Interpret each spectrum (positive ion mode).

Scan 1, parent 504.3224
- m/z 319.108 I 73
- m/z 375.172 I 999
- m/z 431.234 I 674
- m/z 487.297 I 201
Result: Best ion formula, uncertain: C29H47NO4P+. Confidence 0.59. Retention 6.1 min.
Ranked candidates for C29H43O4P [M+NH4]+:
  CC(C)(C)c1cc2c(c(C(C)(C)C)c1)OP(=O)(O)Oc1c(cc(C(C)(C)C)cc1C(C)(C)C)C2 (0.47)
  something else (0.53)
Fragment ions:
  319.108 C17H20O4P+
  375.172 C21H28O4P+
  431.234 C25H36O4P+
  487.297 C29H44O4P+

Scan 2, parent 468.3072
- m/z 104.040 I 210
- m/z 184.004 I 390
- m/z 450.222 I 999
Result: Best ion formula, uncertain: C22H47NO7P+. A better scan would help confirm this. Much of the strong signal is not assigned to this ion. Retention 6.1 min.

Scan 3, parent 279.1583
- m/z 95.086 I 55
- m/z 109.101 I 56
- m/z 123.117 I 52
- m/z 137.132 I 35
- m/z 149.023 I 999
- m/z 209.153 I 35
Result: Tentatively Dibutyl phthalate, CCCCOC(=O)c1ccccc1C(=O)OCCCC or a related isomer (C16H22O4, [M+H]+). Likely class: Benzene and substituted derivatives. Confidence 0.51. Retention 6.1 min.
Ranked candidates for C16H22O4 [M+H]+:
  Dibutyl phthalate, CCCCOC(=O)c1ccccc1C(=O)OCCCC (0.51)
  Diisobutyl phthalate, CC(C)COC(=O)c1ccccc1C(=O)OCC(C)C (0.07)
  MEHP, CCCCC(CC)COC(=O)c1ccccc1C(=O)O (0.05)
  something else (0.37)
Fragment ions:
  95.086 C7H11+
  109.101 C8H13+
  123.117 C9H15+
  149.023 C8H5O3+

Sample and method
Mass spectrometer: LTQ Velos ETD
Run type: pooled QC
Method: LC-MS/MS lipidomics positive mode
Project: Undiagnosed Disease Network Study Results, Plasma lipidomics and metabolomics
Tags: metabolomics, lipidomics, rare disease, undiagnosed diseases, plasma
